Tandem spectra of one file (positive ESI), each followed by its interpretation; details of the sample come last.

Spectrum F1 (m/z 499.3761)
{"peak_list": [[499.375, 11, "C27H51N2O6+ precursor"], [356.689, 2], [304.311, 2], [285.112, 2], [193.903, 2], [184.170, 4], [137.060, 100, "C8H9O2+"], [116.107, 25, "C6H14NO+"], [84.081, 3]]}
Interpretation: Best ion formula, uncertain: C27H51N2O6+. This scan alone may not settle the call. (p = 0.70). It comes off at 1.6 min.

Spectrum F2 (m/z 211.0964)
{"peak_list": [[211.095, 2, "C11H15O4+ precursor"], [186.965, 2], [168.077, 2], [150.063, 13], [149.060, 100, "C9H9O2+ loss of C2H6O2"], [135.117, 1], [109.101, 3], [109.065, 2], [106.037, 5], [105.034, 54, "C7H5O+"], [95.086, 2], [95.049, 3], [80.948, 1], [56.965, 3]]}
Interpretation: [M+H]+ of C11H14O4; a weak lead is 2-(2-Hydroxyethoxy)ethyl benzoate, O=C(OCCOCCO)c1ccccc1 or something close to it. Likely class: Benzene and substituted derivatives. (p = 0.52). It comes off at 1.4 min.
Structure candidates for C11H14O4 [M+H]+, most likely first: 2-(2-Hydroxyethoxy)ethyl benzoate, O=C(OCCOCCO)c1ccccc1 0.44; other 0.56

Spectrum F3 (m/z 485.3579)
{"peak_list": [[485.358, 45, "C26H49N2O6+ precursor"], [482.072, 3], [451.747, 3], [450.746, 3], [416.303, 3], [302.195, 13, "C15H28NO5+ (*OC(=O)CCC(=O)OC1CC(C)(C)N(CCO)C(C)(C)C1)"], [184.169, 15, "C11H22NO+ (*C1CC(C)(C)N(CCO)C(C)(C)C1)"], [128.108, 3], [123.117, 4, "C9H15+"], [103.095, 5], [102.091, 100, "C5H12NO+"], [90.976, 3], [84.081, 4, "C5H10N+ tetrahydropyridinium (piperidine type)"], [64.978, 3]]}
Interpretation: Likely CC1(C)CC(OC(=O)CCC(=O)OC2CC(C)(C)N(CCO)C(C)(C)C2)CC(C)(C)N1CCO (C26H48N2O6, [M+H]+). Likely class: Piperidines. (p = 0.72). It comes off at 1.4 min.
Structure candidates for C26H48N2O6 [M+H]+, most likely first: CC1(C)CC(OC(=O)CCC(=O)OC2CC(C)(C)N(CCO)C(C)(C)C2)CC(C)(C)N1CCO 0.72; CCON1C(C)(C)CC(OC(=O)CCC(=O)OC2CC(C)(C)N(OCC)C(C)(C)C2)CC1(C)C 0.04; other 0.24

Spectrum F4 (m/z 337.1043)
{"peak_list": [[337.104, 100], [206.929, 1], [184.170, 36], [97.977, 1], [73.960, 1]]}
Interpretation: Best ion formula, uncertain: C18H18NaO5+. It comes off at 1.5 min.

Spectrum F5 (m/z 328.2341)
{"peak_list": [[284.178, 14], [283.175, 85, "C12H27O7+ loss of C2H7N"], [195.122, 4, "C8H19O5+"], [177.112, 21, "C8H17O4+"], [170.058, 5], [133.086, 70, "C6H13O3+"], [98.984, 14], [89.060, 100, "C4H9O2+"], [86.117, 3], [56.033, 2]]}
Interpretation: [M+NH4]+ of C14H30O7; best candidate, uncertain: CCOCCOCCOCCOCCOCCOCCO. Likely class: Organooxygen compounds. (p = 0.62). It comes off at 1.5 min.
Structure candidates for C14H30O7 [M+NH4]+, most likely first: CCOCCOCCOCCOCCOCCOCCO 0.62; other 0.38

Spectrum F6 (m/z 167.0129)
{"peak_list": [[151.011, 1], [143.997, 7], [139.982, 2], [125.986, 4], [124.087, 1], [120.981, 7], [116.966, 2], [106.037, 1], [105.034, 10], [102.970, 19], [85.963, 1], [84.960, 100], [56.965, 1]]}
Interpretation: Likely inorganic or metal-containing ion. (p = 0.80). It comes off at 1.1 min.

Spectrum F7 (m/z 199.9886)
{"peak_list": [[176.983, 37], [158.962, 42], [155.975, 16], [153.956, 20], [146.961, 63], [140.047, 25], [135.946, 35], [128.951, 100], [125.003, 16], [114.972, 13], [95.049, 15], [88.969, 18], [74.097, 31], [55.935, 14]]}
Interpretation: Likely inorganic or metal-containing ion. (p = 0.80). It comes off at 1.2 min.

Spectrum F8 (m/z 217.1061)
{"peak_list": [[217.106, 100, "C10H17O5+ precursor"], [199.096, 6, "C10H15O4+ loss of H2O"], [194.943, 63], [176.933, 6], [173.081, 31, "C8H13O4+ loss of C2H4O"], [157.026, 21], [155.070, 23, "C8H11O3+ loss of C2H6O2"], [129.055, 7, "C6H9O3+ loss of C4H8O2"], [111.044, 21, "C6H7O2+"], [105.033, 14, "C7H5O+"], [101.060, 6, "C5H9O2+"], [99.044, 8, "C5H7O2+"], [95.049, 6, "C6H7O+"], [55.055, 5, "C4H7+"]]}
Interpretation: Best ion formula, uncertain: C10H17O5+. This scan alone may not settle the call. (p = 0.80). It comes off at 1.4 min.

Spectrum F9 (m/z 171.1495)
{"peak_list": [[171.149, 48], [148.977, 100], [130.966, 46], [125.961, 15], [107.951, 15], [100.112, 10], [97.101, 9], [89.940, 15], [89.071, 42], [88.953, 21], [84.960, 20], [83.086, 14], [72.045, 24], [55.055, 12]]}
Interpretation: Best ion formula, uncertain: C9H19N2O+. Much of the strong signal is not assigned to this ion. It comes off at 1.2 min.

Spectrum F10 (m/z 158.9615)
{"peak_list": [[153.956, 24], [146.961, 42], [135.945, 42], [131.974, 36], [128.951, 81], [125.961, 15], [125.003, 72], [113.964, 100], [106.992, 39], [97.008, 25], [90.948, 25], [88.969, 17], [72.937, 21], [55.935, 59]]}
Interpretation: Likely inorganic or metal-containing ion. (p = 0.80). It comes off at 1.3 min.

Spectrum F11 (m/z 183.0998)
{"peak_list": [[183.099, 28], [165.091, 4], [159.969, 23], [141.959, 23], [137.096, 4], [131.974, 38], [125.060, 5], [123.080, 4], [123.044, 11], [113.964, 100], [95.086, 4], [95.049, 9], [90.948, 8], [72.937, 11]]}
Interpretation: Best ion formula, uncertain: C6H11N6O+. This scan alone may not settle the call. Much of the strong signal is not assigned to this ion. It comes off at 1.0 min.

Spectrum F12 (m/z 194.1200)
{"peak_list": [[194.118, 100, "C11H16NO2+ precursor"], [170.973, 14], [161.060, 6], [149.096, 6, "C10H13O+ loss of CH3NO"], [149.060, 6, "C9H9O2+ loss of C2H7N"], [142.978, 7], [141.970, 7], [135.044, 44, "C8H7O2+ loss of C3H9N"], [133.086, 17], [133.065, 6, "C9H9O+ loss of C2H7NO"], [107.086, 7, "C8H11+ loss of C3H5NO2"], [107.049, 8, "C7H7O+ loss of C4H9NO"], [89.060, 51], [58.066, 13, "C3H8N+"]]}
Interpretation: Likely formula C11H15NO2 ([M+H]+, ion C11H16NO2+). (p = 0.86). It comes off at 1.0 min.

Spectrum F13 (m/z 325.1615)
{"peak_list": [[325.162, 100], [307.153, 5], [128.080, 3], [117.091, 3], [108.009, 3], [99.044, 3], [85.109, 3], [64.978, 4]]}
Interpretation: Composition C15H26NaO6+; not identified further. This scan alone may not settle the call. It comes off at 1.6 min.

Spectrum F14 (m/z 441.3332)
{"peak_list": [[441.333, 53, "C24H45N2O5+ precursor"], [184.169, 3], [173.021, 3], [140.143, 13, "C9H18N+"], [140.068, 2], [128.107, 5, "C7H14NO+"], [123.117, 11, "C9H15+"], [110.148, 1], [103.094, 2], [102.091, 100, "C5H12NO+"], [84.081, 2], [78.065, 1], [62.061, 2], [58.066, 9, "C3H8N+"]]}
Interpretation: Likely formula C24H44N2O5 ([M+H]+, ion C24H45N2O5+). Likely class: Piperidines. (p = 0.89). It comes off at 1.6 min.
Structure candidates for C24H44N2O5 [M+H]+, most likely first: CC1(C)CC(OC(=O)CCC(=O)OC2CC(C)(C)N(CCO)C(C)(C)C2)CC(C)(C)N1 (in silico) 0.16; other 0.84

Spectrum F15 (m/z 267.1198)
{"peak_list": [[267.120, 100, "C12H20NaO5+ precursor"], [220.906, 10], [99.044, 12, "C5H7O2+"], [89.060, 35, "C4H9O2+"], [77.954, 6], [73.029, 12, "C3H5O2+"], [69.070, 6, "C5H9+"], [67.032, 6]]}
Interpretation: Best ion formula, uncertain: C12H20NaO5+. This scan alone may not settle the call. (p = 0.79). It comes off at 1.4 min.

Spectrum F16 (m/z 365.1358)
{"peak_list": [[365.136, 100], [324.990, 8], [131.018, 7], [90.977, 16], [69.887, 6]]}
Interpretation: Best ion formula, uncertain: C20H22NaO5+. This scan alone may not settle the call. It comes off at 1.3 min.

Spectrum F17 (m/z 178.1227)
{"peak_list": [[178.123, 100, "C11H16NO+ precursor"], [153.956, 5], [146.961, 10], [135.945, 7], [128.951, 16], [125.961, 3], [120.052, 3], [119.049, 44, "C8H7O+ loss of C3H9N"], [105.034, 11, "C7H5O+ loss of C4H11N"], [91.054, 11, "C7H7+ loss of C4H9NO"], [88.969, 4], [73.029, 6], [58.066, 21, "C3H8N+"], [55.935, 5]]}
Interpretation: Likely formula C11H16NO ([M]+, ion C11H16NO+). (p = 0.83). It comes off at 1.3 min.
Structure candidates for C11H16NO [M]+, most likely first: trimethyl(phenacyl)azanium, C[N+](C)(C)CC(=O)c1ccccc1 0.52; other 0.48

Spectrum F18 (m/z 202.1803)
{"peak_list": [[202.180, 38, "C11H24NO2+ precursor"], [167.071, 4], [146.118, 6, "C7H16NO2+ loss of C4H8"], [139.076, 15], [124.120, 2], [123.117, 23, "C9H15+ loss of C2H9NO2"], [111.081, 3], [102.091, 8, "C5H12NO+"], [95.086, 2], [85.065, 4], [81.070, 9, "C6H9+"], [67.055, 4], [62.061, 100, "C2H8NO+"], [57.070, 12, "C4H9+"]]}
Interpretation: Likely 4-Hydroxy-1-(2-hydroxyethyl)-2,2,6,6-tetramethylpiperidine, CC1(C)CC(O)CC(C)(C)N1CCO (C11H23NO2, [M+H]+). (p = 0.84). It comes off at 1.6 min.
Structure candidates for C11H23NO2 [M+H]+, most likely first: 4-Hydroxy-1-(2-hydroxyethyl)-2,2,6,6-tetramethylpiperidine, CC1(C)CC(O)CC(C)(C)N1CCO 0.84; other 0.16

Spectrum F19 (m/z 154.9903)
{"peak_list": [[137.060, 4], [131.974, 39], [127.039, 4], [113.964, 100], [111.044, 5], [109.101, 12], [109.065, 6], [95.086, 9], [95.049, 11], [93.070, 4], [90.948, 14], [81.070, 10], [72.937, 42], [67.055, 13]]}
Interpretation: Reads as iron adduct ion (FeC4H7N2O+). (p = 0.96). It comes off at 1.4 min.

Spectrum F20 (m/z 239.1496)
{"peak_list": [[239.147, 4, "C10H23O6+ precursor"], [195.123, 21, "C8H19O5+ loss of C2H4O"], [164.079, 10], [163.075, 89], [149.060, 16], [133.086, 41, "C6H13O3+"], [111.081, 4, "C7H11O+"], [109.065, 4], [106.037, 11], [105.034, 100, "C7H5O+"], [90.977, 4], [89.060, 95, "C4H9O2+"], [73.029, 5, "C3H5O2+"], [59.050, 47, "C3H7O+"]]}
Interpretation: [M+H]+ of C10H22O6; a weak lead is pentaethylene glycol, OCCOCCOCCOCCOCCO or something close to it. Likely class: Organooxygen compounds. (p = 0.63). It comes off at 1.0 min.
Structure candidates for C10H22O6 [M+H]+, most likely first: pentaethylene glycol, OCCOCCOCCOCCOCCO 0.27; other 0.73

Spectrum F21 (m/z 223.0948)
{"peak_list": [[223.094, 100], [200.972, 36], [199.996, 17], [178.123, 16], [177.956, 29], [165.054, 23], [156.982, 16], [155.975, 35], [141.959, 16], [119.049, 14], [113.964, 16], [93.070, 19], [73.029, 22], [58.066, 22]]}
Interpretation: Best ion formula, uncertain: C10H16NaO4+. This scan alone may not settle the call. Much of the strong signal is not assigned to this ion. It comes off at 1.5 min.

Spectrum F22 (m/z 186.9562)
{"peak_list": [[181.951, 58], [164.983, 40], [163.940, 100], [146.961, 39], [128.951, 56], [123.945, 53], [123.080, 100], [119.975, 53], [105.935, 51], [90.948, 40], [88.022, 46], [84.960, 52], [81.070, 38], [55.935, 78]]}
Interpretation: Likely inorganic or metal-containing ion. (p = 0.80). It comes off at 1.1 min.

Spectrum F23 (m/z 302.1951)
{"peak_list": [[302.196, 91, "C15H28NO5+ precursor"], [237.908, 7], [232.928, 7], [168.212, 6], [140.144, 6, "C9H18N+"], [123.117, 25, "C9H15+"], [123.064, 5], [89.023, 25, "C3H5O3+"], [58.066, 100, "C3H8N+"]]}
Interpretation: Likely formula C15H27NO5 ([M+H]+, ion C15H28NO5+). Likely class: Fatty Acyls. This scan alone may not settle the call. (p = 0.71). It comes off at 1.4 min.

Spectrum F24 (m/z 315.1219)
{"peak_list": [[150.063, 11], [149.060, 100, "C9H9O2+ (*CCOC(=O)c1ccccc1)"], [105.034, 15, "C7H5O+ benzoyl"]]}
Interpretation: Likely Diethylene glycol dibenzoate, O=C(OCCOCCOC(=O)c1ccccc1)c1ccccc1 (C18H18O5, [M+H]+). (p = 0.84). It comes off at 1.1 min.
Structure candidates for C18H18O5 [M+H]+, most likely first: Diethylene glycol dibenzoate, O=C(OCCOCCOC(=O)c1ccccc1)c1ccccc1 0.84; other 0.16

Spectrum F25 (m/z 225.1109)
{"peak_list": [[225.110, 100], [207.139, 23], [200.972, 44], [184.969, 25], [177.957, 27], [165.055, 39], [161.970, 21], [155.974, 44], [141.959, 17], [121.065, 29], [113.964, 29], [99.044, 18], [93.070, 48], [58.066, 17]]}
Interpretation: Best ion formula, uncertain: C10H18NaO4+. This scan alone may not settle the call. It comes off at 1.3 min.

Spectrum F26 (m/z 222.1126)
{"peak_list": [[222.113, 88, "C12H16NO3+ precursor"], [199.997, 20], [179.125, 10], [178.123, 36, "C11H16NO+ loss of CO2"], [176.981, 18], [171.125, 15], [163.039, 18, "C9H7O3+ loss of C3H9N"], [149.023, 12, "C8H5O3+ loss of C4H11N"], [135.044, 12, "C8H7O2+ loss of C4H9NO"], [119.049, 33, "C8H7O+"], [90.977, 100], [89.060, 9], [73.029, 25, "C3H5O2+"], [58.066, 40, "C3H8N+"]]}
Interpretation: Best ion formula, uncertain: C12H16NO3+. (p = 0.61). It comes off at 1.3 min.

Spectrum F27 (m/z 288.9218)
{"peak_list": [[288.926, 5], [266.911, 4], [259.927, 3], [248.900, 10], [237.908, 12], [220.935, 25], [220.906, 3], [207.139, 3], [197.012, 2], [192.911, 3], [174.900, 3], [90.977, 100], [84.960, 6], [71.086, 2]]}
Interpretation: Likely inorganic or metal-containing ion. (p = 0.80). It comes off at 1.0 min.

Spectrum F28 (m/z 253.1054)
{"peak_list": [[253.105, 100, "C11H18NaO5+ precursor"], [228.915, 9], [167.813, 7], [104.107, 17], [99.044, 7, "C5H7O2+"], [95.085, 8, "C7H11+"], [87.044, 53, "C4H7O2+"], [84.960, 9], [79.056, 6], [71.086, 12, "C5H11+"], [57.070, 10, "C4H9+"]]}
Interpretation: Likely formula C11H18O5 ([M+Na]+, ion C11H18NaO5+). This scan alone may not settle the call. (p = 0.78). It comes off at 1.3 min.

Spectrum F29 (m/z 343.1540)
{"peak_list": [[326.995, 1], [226.809, 1], [164.079, 10], [163.075, 100, "C10H11O2+"], [133.087, 1], [106.037, 2], [105.034, 60, "C7H5O+"], [87.044, 1]]}
Interpretation: [M+H]+ of C20H22O5; best candidate, uncertain: Di(propylene glycol) dibenzoate, CC(COCC(C)OC(=O)c1ccccc1)OC(=O)c1ccccc1. Likely class: Benzene and substituted derivatives. (p = 0.61). It comes off at 1.2 min.
Structure candidates for C20H22O5 [M+H]+, most likely first: Di(propylene glycol) dibenzoate, CC(COCC(C)OC(=O)c1ccccc1)OC(=O)c1ccccc1 0.61; 2-(2-benzoyloxypropoxy)propyl benzoate, CC(COC(=O)c1ccccc1)OCC(C)OC(=O)c1ccccc1 0.11; 3-(3-benzoyloxypropoxy)propyl benzoate, O=C(OCCCOCCCOC(=O)c1ccccc1)c1ccccc1 0.10; 2-(1-benzoyloxypropan-2-yloxy)propyl benzoate, CC(COC(=O)c1ccccc1)OC(C)COC(=O)c1ccccc1 0.09; other 0.09

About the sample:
Acquired on: Q Exactive
Run type: blank
Method: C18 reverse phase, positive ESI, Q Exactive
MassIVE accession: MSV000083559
